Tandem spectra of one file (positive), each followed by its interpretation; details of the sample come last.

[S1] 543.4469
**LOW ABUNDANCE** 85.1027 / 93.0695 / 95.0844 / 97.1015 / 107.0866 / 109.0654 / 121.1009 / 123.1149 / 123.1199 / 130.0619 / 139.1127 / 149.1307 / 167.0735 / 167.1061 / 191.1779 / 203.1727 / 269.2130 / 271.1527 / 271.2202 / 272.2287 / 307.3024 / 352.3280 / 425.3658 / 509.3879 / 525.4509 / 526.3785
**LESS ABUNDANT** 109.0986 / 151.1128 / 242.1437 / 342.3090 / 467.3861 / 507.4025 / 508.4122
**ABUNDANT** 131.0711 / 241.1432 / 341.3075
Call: Neutral losses: H2O + NH3 to 508.4122. Low-mass fragments fit 107.0866 C8H11+, 97.1015 C7H13+. Observed at 15.3 min.

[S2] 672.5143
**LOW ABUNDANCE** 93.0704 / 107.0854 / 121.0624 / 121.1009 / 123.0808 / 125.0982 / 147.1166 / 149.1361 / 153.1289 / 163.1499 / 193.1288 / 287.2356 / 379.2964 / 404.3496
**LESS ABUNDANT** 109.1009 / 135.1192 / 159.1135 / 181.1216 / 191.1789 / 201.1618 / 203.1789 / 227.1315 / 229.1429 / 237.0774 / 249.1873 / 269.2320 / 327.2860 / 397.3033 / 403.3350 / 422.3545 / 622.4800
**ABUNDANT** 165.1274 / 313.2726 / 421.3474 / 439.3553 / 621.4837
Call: Low-mass fragments fit 153.1289 C10H17O+, 93.0704 C7H9+. Observed at 15.3 min.

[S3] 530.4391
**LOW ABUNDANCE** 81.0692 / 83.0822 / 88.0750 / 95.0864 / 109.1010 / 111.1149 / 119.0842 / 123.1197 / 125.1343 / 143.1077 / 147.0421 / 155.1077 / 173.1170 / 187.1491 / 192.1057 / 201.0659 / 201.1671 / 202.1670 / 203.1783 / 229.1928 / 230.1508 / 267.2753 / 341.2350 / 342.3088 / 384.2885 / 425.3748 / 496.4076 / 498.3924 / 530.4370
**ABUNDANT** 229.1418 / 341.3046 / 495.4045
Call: Best ion formula, uncertain: C30H60NO6+. Observed at 15.3 min.
Assigned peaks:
  m/z 530.4370 precursor
  m/z 495.4045 C30H55O5+
  m/z 341.3046 C21H41O3+
  m/z 229.1418 C12H21O4+
  m/z 155.1077 C9H15O2+
  m/z 109.1010 C8H13+

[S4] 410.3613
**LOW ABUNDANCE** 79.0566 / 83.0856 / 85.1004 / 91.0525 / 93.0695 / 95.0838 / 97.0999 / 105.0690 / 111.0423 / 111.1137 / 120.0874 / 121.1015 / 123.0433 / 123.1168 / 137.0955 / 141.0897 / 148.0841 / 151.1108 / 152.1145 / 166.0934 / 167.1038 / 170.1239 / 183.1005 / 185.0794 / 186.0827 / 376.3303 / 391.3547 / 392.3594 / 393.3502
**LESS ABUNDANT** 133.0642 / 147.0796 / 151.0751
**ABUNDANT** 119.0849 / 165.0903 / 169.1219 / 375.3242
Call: Best ion formula, uncertain: C25H48NO3+. This scan alone may not settle the call. Observed at 15.3 min.
Assigned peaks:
  m/z 375.3242 C25H43O2+
  m/z 183.1005 C10H15O3+
  m/z 169.1219 C10H17O2+
  m/z 165.0903 C10H13O2+
  m/z 151.1108 C10H15O+
  m/z 151.0751 C9H11O2+
  m/z 147.0796 C10H11O+
  m/z 141.0897 C8H13O2+
  m/z 137.0955 C9H13O+
  m/z 133.0642 C9H9O+
  m/z 123.1168 C9H15+
  m/z 123.0433 C7H7O2+
  m/z 119.0849 C9H11+
  m/z 111.0423 C6H7O2+
  m/z 105.0690 C8H9+
  m/z 93.0695 C7H9+

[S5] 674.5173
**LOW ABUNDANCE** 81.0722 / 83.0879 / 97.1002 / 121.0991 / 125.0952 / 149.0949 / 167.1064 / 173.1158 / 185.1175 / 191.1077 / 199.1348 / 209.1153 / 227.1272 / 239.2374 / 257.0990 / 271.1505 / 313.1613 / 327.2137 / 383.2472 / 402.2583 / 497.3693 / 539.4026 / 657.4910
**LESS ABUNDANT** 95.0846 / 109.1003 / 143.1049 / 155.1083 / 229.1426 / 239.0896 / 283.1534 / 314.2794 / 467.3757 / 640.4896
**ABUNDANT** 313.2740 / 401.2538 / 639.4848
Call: Best ion formula, uncertain: C37H72NO9+. Observed at 15.4 min.
Assigned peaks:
  m/z 639.4848 C37H67O8+
  m/z 467.3757 C28H51O5+
  m/z 401.2538 C21H37O7+
  m/z 313.2740 C19H37O3+
  m/z 283.1534 C15H23O5+
  m/z 239.2374 C16H31O+
  m/z 239.0896 C12H15O5+
  m/z 229.1426 C12H21O4+
  m/z 227.1272 C12H19O4+
  m/z 209.1153 C12H17O3+
  m/z 191.1077 C12H15O2+
  m/z 185.1175 C10H17O3+
  m/z 173.1158 C9H17O3+
  m/z 167.1064 C10H15O2+
  m/z 149.0949 C10H13O+
  m/z 143.1049 C8H15O2+
  m/z 125.0952 C8H13O+
  m/z 109.1003 C8H13+
  m/z 97.1002 C7H13+
  m/z 95.0846 C7H11+

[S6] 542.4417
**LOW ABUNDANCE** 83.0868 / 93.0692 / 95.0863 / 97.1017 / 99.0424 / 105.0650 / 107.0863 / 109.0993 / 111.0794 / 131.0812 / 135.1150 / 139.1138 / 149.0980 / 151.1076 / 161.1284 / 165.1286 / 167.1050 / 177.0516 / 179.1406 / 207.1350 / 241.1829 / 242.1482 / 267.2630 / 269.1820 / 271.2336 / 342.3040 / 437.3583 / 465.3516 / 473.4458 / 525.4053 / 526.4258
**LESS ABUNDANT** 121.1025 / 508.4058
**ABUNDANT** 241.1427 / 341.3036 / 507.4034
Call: Neutral losses: H2O + NH3 to 507.4034. Tentative formulas, best first: C31H60NO6+ 0.56. Under C31H60NO6+: main product ions: 507.4034 C31H55O5+, 341.3036 C21H41O3+, 241.1427 C13H21O4+, 167.1050 C10H15O2+. Observed at 15.4 min.

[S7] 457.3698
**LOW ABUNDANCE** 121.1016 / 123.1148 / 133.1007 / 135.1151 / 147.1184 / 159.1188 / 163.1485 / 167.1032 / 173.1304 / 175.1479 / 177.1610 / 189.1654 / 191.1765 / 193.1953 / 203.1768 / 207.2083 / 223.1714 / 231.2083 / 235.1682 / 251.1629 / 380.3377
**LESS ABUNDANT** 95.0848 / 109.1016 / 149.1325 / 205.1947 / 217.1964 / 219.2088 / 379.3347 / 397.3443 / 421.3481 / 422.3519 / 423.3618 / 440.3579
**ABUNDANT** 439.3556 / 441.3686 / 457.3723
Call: Best ion formula, uncertain: C30H49O3+. This ion alone may not settle the call. Observed at 15.4 min.
Assigned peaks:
  m/z 439.3556 C30H47O2+
  m/z 421.3481 C30H45O+
  m/z 397.3443 C28H45O+
  m/z 379.3347 C28H43+
  m/z 251.1629 C15H23O3+
  m/z 235.1682 C15H23O2+
  m/z 231.2083 C17H27+
  m/z 223.1714 C14H23O2+
  m/z 219.2088 C16H27+
  m/z 217.1964 C16H25+
  m/z 207.2083 C15H27+
  m/z 205.1947 C15H25+
  m/z 203.1768 C15H23+
  m/z 193.1953 C14H25+
  m/z 189.1654 C14H21+
  m/z 175.1479 C13H19+
  m/z 173.1304 C13H17+
  m/z 163.1485 C12H19+
  m/z 147.1184 C11H15+
  m/z 135.1151 C10H15+
  m/z 123.1148 C9H15+
  m/z 109.1016 C8H13+
  m/z 95.0848 C7H11+

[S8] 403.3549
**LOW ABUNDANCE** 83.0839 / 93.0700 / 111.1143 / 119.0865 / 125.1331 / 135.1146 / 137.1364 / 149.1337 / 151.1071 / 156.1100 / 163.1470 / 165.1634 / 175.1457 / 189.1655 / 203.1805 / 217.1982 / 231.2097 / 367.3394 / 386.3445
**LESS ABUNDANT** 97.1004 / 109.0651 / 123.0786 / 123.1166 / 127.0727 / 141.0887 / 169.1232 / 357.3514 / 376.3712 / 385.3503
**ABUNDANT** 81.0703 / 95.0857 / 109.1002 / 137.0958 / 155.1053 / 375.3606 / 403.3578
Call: Neutral losses: CO to 375.3606, CH2O2 to 357.3514. Tentative formulas, best first: C27H47O2+ 0.82; C22H47N2O4+ 0.09. Under C27H47O2+: main product ions: 385.3503 C27H45O+, 375.3606 C26H47O+, 367.3394 C27H43+, 357.3514 C26H45+, 231.2097 C17H27+, 203.1805 C15H23+, 189.1655 C14H21+, 175.1457 C13H19+, 169.1232 C10H17O2+, 165.1634 C12H21+, 163.1470 C12H19+, 155.1053 C9H15O2+, 137.0958 C9H13O+, 135.1146 C10H15+, 125.1331 C9H17+, 123.1166 C9H15+, 123.0786 C8H11O+, 119.0865 C9H11+, 109.1002 C8H13+, 109.0651 C7H9O+, 97.1004 C7H13+, 95.0857 C7H11+, 93.0700 C7H9+, 83.0839 C6H11+, 81.0703 C6H9+. Observed at 15.4 min.

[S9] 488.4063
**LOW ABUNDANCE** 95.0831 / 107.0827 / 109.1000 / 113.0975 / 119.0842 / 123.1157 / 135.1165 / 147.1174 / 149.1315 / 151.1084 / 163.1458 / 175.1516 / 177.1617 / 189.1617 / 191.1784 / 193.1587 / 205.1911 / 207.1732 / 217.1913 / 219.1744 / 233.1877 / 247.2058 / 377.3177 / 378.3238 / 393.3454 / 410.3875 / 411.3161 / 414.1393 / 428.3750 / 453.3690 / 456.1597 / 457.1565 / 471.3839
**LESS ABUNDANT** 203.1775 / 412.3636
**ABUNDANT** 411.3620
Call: Best ion formula, uncertain: C31H54NO3+. This scan alone may not settle the call. Observed at 15.5 min.
Assigned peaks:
  m/z 411.3620 C29H47O+
  m/z 377.3177 C28H41+
  m/z 219.1744 C15H23O+
  m/z 207.1732 C14H23O+
  m/z 203.1775 C15H23+
  m/z 193.1587 C13H21O+
  m/z 191.1784 C14H23+
  m/z 189.1617 C14H21+
  m/z 177.1617 C13H21+
  m/z 109.1000 C8H13+

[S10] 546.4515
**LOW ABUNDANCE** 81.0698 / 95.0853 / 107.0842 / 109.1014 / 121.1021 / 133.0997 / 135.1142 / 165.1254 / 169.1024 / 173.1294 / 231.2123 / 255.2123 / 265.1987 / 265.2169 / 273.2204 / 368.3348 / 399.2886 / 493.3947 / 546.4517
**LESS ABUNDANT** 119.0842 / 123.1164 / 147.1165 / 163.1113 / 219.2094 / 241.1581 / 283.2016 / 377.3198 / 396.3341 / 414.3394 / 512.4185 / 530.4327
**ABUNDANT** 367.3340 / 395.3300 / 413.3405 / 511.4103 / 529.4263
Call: Neutral losses: NH3 to 529.4263, H2O + NH3 to 511.4103. Observed at 15.5 min.

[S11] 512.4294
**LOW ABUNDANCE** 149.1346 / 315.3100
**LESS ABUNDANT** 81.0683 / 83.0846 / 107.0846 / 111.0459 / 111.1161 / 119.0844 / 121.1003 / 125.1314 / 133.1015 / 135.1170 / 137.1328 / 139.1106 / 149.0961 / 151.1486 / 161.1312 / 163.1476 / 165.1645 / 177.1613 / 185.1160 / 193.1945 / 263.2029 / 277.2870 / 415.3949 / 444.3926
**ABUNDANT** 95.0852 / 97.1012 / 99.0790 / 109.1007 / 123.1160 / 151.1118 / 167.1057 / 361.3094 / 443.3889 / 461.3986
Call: Best ion formula, uncertain: C30H58NO5+. This ion alone may not settle the call. Observed at 15.5 min.
Assigned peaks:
  m/z 415.3949 C29H51O+
  m/z 277.2870 C20H37+
  m/z 263.2029 C17H27O2+
  m/z 193.1945 C14H25+
  m/z 185.1160 C10H17O3+
  m/z 177.1613 C13H21+
  m/z 167.1057 C10H15O2+
  m/z 165.1645 C12H21+
  m/z 163.1476 C12H19+
  m/z 151.1486 C11H19+
  m/z 151.1118 C10H15O+
  m/z 149.0961 C10H13O+
  m/z 139.1106 C9H15O+
  m/z 137.1328 C10H17+
  m/z 135.1170 C10H15+
  m/z 125.1314 C9H17+
  m/z 123.1160 C9H15+
  m/z 119.0844 C9H11+
  m/z 111.1161 C8H15+
  m/z 109.1007 C8H13+
  m/z 107.0846 C8H11+
  m/z 99.0790 C6H11O+
  m/z 97.1012 C7H13+
  m/z 95.0852 C7H11+
  m/z 83.0846 C6H11+
  m/z 81.0683 C6H9+

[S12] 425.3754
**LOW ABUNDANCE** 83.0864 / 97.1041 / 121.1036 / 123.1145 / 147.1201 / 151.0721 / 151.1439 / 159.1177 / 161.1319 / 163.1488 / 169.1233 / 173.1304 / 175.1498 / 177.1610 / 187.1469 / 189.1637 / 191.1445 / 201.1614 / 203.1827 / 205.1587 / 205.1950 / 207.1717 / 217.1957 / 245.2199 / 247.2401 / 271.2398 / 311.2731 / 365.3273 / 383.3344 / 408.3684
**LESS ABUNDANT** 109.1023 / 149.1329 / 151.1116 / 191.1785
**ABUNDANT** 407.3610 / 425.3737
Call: Ion formula C30H49O+; adduct and structure open. Likely class: Prenol lipids. Observed at 15.6 min.
Assigned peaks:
  m/z 425.3737 precursor
  m/z 383.3344 C27H43O+
  m/z 311.2731 C23H35+
  m/z 271.2398 C20H31+
  m/z 247.2401 C18H31+
  m/z 217.1957 C16H25+
  m/z 207.1717 C14H23O+
  m/z 205.1950 C15H25+
  m/z 205.1587 C14H21O+
  m/z 201.1614 C15H21+
  m/z 191.1785 C14H23+
  m/z 191.1445 C13H19O+
  m/z 189.1637 C14H21+
  m/z 187.1469 C14H19+
  m/z 175.1498 C13H19+
  m/z 173.1304 C13H17+
  m/z 163.1488 C12H19+
  m/z 159.1177 C12H15+
  m/z 151.1116 C10H15O+
  m/z 109.1023 C8H13+
  m/z 83.0864 C6H11+
Ranked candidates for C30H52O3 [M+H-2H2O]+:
  Protopanaxadiol, CC(C)=CCCC(C)(O)C1CCC2(C)C1C(O)CC1C3(C)CCC(O)C(C)(C)C3CCC12C (0.24)
  other (0.76)

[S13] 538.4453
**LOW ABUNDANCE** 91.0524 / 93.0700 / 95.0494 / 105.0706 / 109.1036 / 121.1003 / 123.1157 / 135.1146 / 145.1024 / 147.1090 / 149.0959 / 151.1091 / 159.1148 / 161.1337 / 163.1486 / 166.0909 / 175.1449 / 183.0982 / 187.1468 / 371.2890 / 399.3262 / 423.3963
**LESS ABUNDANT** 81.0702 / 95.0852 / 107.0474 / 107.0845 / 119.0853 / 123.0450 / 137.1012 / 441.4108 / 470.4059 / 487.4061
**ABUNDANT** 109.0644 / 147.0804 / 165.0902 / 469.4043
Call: Tentative formulas, best first: C32H60NO5+ 0.74. Top candidate: [M+NH4]+ of C32H56O5. Under C32H60NO5+: peaks explained: 441.4108 C31H53O+, 423.3963 C31H51+, 187.1468 C14H19+, 165.0902 C10H13O2+, 163.1486 C12H19+, 159.1148 C12H15+, 149.0959 C10H13O+, 147.0804 C10H11O+, 145.1024 C11H13+, 135.1146 C10H15+, 123.1157 C9H15+, 123.0450 C7H7O2+, 119.0853 C9H11+, 109.0644 C7H9O+, 107.0845 C8H11+, 107.0474 C7H7O+, 105.0706 C8H9+, 95.0852 C7H11+, 95.0494 C6H7O+, 93.0700 C7H9+, 91.0524 C7H7+, 81.0702 C6H9+. Observed at 15.6 min.

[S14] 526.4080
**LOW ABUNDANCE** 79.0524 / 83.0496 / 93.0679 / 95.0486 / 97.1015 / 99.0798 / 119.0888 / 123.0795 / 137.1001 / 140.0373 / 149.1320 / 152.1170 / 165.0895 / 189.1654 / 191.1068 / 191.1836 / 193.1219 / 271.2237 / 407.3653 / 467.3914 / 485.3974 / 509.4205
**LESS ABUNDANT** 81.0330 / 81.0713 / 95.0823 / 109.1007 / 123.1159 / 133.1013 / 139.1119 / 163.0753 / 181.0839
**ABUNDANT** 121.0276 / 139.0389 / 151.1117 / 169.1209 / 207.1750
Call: Low-mass fragments fit 97.1015 C7H13+, 81.0713 C6H9+. Observed at 15.6 min.

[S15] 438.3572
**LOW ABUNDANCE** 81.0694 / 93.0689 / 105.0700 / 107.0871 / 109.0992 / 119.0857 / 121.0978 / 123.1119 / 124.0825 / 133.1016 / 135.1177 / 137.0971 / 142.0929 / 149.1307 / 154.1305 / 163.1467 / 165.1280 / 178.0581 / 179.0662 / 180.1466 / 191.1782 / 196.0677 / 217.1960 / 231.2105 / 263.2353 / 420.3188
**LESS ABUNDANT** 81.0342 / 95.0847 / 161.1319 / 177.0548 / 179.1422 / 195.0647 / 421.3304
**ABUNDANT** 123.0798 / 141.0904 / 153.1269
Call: Best ion formula, uncertain: C26H48NO4+. Observed at 15.6 min.
Assigned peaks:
  m/z 421.3304 C26H45O4+
  m/z 263.2353 C18H31O+
  m/z 195.0647 C10H11O4+
  m/z 191.1782 C14H23+
  m/z 179.1422 C12H19O+
  m/z 177.0548 C10H9O3+
  m/z 165.1280 C11H17O+
  m/z 153.1269 C10H17O+
  m/z 141.0904 C8H13O2+
  m/z 135.1177 C10H15+
  m/z 123.0798 C8H11O+
  m/z 119.0857 C9H11+
  m/z 107.0871 C8H11+
  m/z 95.0847 C7H11+
  m/z 81.0694 C6H9+
  m/z 81.0342 C5H5O+

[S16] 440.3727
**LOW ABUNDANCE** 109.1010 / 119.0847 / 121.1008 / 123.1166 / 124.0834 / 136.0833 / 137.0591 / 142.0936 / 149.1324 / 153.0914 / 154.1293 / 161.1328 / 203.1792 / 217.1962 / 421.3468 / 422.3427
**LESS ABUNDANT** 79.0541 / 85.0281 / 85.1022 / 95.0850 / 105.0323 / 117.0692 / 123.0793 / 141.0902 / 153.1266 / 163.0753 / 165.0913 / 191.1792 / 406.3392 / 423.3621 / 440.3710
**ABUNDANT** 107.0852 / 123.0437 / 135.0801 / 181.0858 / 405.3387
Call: Best ion formula, uncertain: C26H50NO4+. Observed at 15.6 min.
Assigned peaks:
  m/z 440.3710 precursor
  m/z 405.3387 C26H45O3+
  m/z 217.1962 C16H25+
  m/z 203.1792 C15H23+
  m/z 191.1792 C14H23+
  m/z 181.0858 C10H13O3+
  m/z 165.0913 C10H13O2+
  m/z 163.0753 C10H11O2+
  m/z 153.1266 C10H17O+
  m/z 153.0914 C9H13O2+
  m/z 141.0902 C8H13O2+
  m/z 137.0591 C8H9O2+
  m/z 135.0801 C9H11O+
  m/z 123.1166 C9H15+
  m/z 123.0793 C8H11O+
  m/z 123.0437 C7H7O2+
  m/z 119.0847 C9H11+
  m/z 117.0692 C9H9+
  m/z 109.1010 C8H13+
  m/z 107.0852 C8H11+
  m/z 105.0323 C7H5O+
  m/z 95.0850 C7H11+
  m/z 85.1022 C6H13+
  m/z 85.0281 C4H5O2+
  m/z 79.0541 C6H7+

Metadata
Organism or sample type: Euphorbia milii
MS platform: Maxis II q-TOF
Preparation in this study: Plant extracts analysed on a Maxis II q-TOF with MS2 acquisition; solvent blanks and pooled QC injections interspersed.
Dataset: Various plant parts
Repository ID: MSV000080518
